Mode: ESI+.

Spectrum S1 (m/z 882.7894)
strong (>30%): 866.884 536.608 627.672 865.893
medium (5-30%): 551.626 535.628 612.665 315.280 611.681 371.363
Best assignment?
Ion formula probably C57H104NO5+. A better scan would help confirm this. Elutes at 4258 s.

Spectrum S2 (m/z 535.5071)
strong (>30%): 97.101 [C7H13+] 95.085 [C7H11+] 111.117 [C8H15+] 109.101 [C8H13+]
medium (5-30%): 135.117 [C10H15+] 121.101 [C9H13+] 123.117 [C9H15+] 149.133 [C11H17+] 137.132 [C10H17+] 237.222 [C16H29O+]
Annotation?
Ion formula probably C35H67O3+. Elutes at 4259 s.

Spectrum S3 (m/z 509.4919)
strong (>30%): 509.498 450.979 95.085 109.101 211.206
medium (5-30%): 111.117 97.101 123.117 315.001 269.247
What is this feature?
Small ions: 123.117 C9H15+, 111.117 C8H15+, 109.101 C8H13+, 97.101 C7H13+, 95.085 C7H11+. Formula: undetermined. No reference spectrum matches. Elutes at 4263 s.

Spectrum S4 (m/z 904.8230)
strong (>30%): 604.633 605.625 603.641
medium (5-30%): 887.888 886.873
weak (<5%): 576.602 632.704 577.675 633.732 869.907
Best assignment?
Ion formula probably C57H108NO6+. What was isolated is the M+2 isotope of that ion. Elutes at 4269 s.

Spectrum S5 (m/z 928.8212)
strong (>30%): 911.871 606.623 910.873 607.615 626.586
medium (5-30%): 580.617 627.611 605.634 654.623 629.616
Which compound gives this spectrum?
Composition C59H108NO6+; not identified further. What was isolated is the M+2 isotope of that ion. Elutes at 4271 s.

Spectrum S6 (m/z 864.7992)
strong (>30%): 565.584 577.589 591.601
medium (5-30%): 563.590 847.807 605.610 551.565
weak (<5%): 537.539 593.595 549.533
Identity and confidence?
Ion formula probably C54H106NO6+. A better scan would help confirm this. Elutes at 4284 s.

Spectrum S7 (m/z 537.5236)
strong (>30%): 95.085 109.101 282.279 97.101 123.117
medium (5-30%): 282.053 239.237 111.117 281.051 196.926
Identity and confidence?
Small ions: 123.117 C9H15+, 111.117 C8H15+, 109.101 C8H13+, 97.101 C7H13+, 95.085 C7H11+. Formula: undetermined. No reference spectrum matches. Elutes at 4285 s.

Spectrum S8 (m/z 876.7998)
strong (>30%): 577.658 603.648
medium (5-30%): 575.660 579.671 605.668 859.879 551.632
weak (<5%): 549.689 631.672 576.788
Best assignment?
Ion formula probably C55H106NO6+. Elutes at 4287 s.

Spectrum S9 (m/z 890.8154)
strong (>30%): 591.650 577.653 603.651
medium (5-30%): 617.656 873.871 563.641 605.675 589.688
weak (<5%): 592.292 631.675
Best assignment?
Ion formula probably C56H108NO6+. Elutes at 4287 s.

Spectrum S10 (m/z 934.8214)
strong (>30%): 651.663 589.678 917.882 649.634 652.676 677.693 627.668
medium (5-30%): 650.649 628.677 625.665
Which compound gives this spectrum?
Ion formula probably C61H108NO5+. Elutes at 4290 s.

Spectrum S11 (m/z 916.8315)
strong (>30%): 617.621 [C42H81O2+] 603.633
medium (5-30%): 899.897 589.637 631.631
weak (<5%): 618.273 594.675 898.994 645.691 629.656
Which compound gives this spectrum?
Ion formula probably C58H110NO6+. Elutes at 4291 s.

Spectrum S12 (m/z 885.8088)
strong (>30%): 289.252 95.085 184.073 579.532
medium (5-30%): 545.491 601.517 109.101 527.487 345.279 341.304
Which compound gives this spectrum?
Small ions: 109.101 C8H13+, 95.085 C7H11+. Formula: undetermined. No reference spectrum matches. Elutes at 4292 s.

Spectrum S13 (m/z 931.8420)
strong (>30%): 630.544 [C40H72NO4+] 631.560 [C36H75N2O6+] 607.557 629.541 632.565 95.085 [C7H11+] 109.101 [C8H13+] 606.552 579.534 [C37H71O4+] 647.501
What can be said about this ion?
Ion formula probably C58H111N2O6+. Another ion of the same compound would help confirm this. Elutes at 4292 s.

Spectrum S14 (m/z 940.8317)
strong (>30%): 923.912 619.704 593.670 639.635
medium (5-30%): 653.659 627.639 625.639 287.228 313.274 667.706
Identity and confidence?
Ion formula probably C60H110NO6+. A better scan would help confirm this. Elutes at 4295 s.

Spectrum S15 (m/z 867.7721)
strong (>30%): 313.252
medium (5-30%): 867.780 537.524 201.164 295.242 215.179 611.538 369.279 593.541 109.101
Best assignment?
Small ions: 109.101 C8H13+. Formula: undetermined. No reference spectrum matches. Elutes at 4297 s.

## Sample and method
Sample origin: Homo sapiens
Acquired on: LTQ Orbitrap Velos
Study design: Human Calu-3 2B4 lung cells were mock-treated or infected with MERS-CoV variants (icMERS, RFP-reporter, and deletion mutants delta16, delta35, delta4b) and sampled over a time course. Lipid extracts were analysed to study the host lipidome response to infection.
Time: 3 hours
Material: Calu-3 2B4 cells
Method: lipidomics, positive mode
Treatment: MERS-CoV expressing RFP infection
Title: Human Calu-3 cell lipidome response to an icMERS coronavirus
